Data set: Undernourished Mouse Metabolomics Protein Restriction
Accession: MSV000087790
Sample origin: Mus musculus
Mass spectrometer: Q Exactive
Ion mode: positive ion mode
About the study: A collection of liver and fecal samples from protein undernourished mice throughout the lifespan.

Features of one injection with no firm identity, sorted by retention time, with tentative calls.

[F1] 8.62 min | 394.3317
67.0543 10 C5H7+
69.0699 3
79.0543 3
81.0696 15 C6H9+
86.0963 100 C5H12N+
89.0595 6
95.0854 7 C7H11+
113.8596 3
132.1017 52 C6H14NO2+
195.1223 4
348.3250 5 C23H42NO+ loss of CH2O2
354.0139 3
394.3306 23 precursor
Result: Tentatively the lipid FA 18:2 amide of leucine (C24H43NO3, [M+H]+). (p = 0.62)

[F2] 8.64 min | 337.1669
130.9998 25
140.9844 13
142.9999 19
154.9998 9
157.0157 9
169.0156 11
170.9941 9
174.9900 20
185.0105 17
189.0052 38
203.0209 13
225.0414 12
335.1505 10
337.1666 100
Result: Probably not a sample metabolite as such: nickel adduct ion, NiC18H31O2+. (p = 0.95)

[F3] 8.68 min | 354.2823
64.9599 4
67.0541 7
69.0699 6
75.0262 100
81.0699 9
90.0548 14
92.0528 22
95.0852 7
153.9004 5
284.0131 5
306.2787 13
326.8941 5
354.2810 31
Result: Neutral losses: CH4S to 306.2787. Fragments with one fitting formula: 95.0852 C7H11+, 90.0548 C3H8NO2+, 81.0699 C6H9+, 69.0699 C5H9+, 67.0541 C5H7+. Tentative formulas, best first: C21H40NOS+ (score 0.29, explains 70%). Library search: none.

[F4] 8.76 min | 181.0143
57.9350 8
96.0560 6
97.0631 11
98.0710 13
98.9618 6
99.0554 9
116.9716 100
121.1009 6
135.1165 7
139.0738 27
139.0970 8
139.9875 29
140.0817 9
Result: Probably not a sample metabolite as such: nickel adduct ion, NiC6H9N3+. (p = 0.60)

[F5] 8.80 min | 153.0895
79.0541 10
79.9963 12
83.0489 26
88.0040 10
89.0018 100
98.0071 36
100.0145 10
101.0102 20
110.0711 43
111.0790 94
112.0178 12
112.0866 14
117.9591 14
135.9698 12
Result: Neutral losses: C2H2O to 111.0790. Fragments with one fitting formula: 112.0866 C5H10N3+, 110.0711 C5H8N3+, 83.0489 C5H7O+, 79.0541 C6H7+. No confident formula. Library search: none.

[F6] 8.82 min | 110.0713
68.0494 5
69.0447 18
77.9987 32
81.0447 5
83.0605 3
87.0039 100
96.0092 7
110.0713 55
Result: Likely formula C5H7N3 ([M+H]+, ion C5H8N3+). Some main peaks are unassigned, so the spectrum may be mixed.

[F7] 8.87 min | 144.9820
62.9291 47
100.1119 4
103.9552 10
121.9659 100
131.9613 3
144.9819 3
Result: Likely inorganic or metal-containing ion. (p = 0.80)

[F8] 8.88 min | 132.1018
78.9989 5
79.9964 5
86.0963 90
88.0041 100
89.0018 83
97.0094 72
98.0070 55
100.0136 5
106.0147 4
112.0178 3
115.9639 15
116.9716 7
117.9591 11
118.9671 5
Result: Ion formula C6H14NO2+; adduct and structure open. Some main peaks are unassigned, so the spectrum may be mixed.

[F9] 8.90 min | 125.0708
81.0448 4
82.0478 7
83.0602 100 C4H7N2+ loss of C2H2O
84.0442 8 C4H6NO+ loss of C2H3N
84.0636 11
125.0707 15 precursor
Result: Likely formula C6H8N2O ([M+H]+, ion C6H9N2O+). (p = 0.79)

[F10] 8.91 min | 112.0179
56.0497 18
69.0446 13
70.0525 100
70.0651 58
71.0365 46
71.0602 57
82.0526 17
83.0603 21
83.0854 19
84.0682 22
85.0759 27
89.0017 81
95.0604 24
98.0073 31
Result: No confident formula. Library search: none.

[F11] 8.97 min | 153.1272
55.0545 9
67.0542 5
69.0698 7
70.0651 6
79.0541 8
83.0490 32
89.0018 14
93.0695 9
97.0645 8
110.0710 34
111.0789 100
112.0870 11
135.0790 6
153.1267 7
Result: Ion formula C10H17O+; adduct and structure open. Some main peaks are unassigned, so the spectrum may be mixed.

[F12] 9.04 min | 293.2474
67.0543 79 C5H7+
69.0698 10 C5H9+
79.0543 18 C6H7+
81.0698 100 C6H9+
93.0698 17 C7H9+
95.0854 75 C7H11+ loss of C12H22O2
107.0854 10 C8H11+ loss of C11H22O2
109.1010 40 C8H13+ loss of C11H20O2
121.1011 12 C9H13+ loss of C10H20O2
123.1166 29 C9H15+ loss of C10H18O2
137.1324 9 C10H17+ loss of C9H16O2
243.2106 11 C18H27+ loss of CH6O2
261.2205 15 C18H29O+ loss of CH4O
293.2469 55 precursor
Result: Tentatively the lipid FA 18:3 methyl ester (C19H32O2, [M+H]+). (p = 0.84)

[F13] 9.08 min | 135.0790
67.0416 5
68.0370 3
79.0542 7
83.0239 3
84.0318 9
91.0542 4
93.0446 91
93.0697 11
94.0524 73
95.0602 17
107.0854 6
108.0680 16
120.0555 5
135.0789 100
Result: Neutral losses: HCN to 108.0680. Fragments with one fitting formula: 120.0555 C6H6N3+, 107.0854 C8H11+, 95.0602 C5H7N2+, 93.0697 C7H9+, 93.0446 C5H5N2+, 79.0542 C6H7+. No confident formula. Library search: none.

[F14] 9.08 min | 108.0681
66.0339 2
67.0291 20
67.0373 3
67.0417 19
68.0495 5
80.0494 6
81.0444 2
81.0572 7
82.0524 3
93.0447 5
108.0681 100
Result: Neutral losses: HCN to 81.0572. Fragments with one fitting formula: 93.0447 C5H5N2+, 81.0444 C4H5N2+, 80.0494 C5H6N+, 68.0495 C4H6N+, 67.0291 C3H3N2+, 66.0339 C4H4N+. No confident formula. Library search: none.

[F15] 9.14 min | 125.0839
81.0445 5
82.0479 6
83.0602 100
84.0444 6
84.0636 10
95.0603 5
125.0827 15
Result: Fragments with one fitting formula: 84.0444 C4H6NO+, 83.0602 C4H7N2+, 81.0445 C4H5N2+. No confident formula. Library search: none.
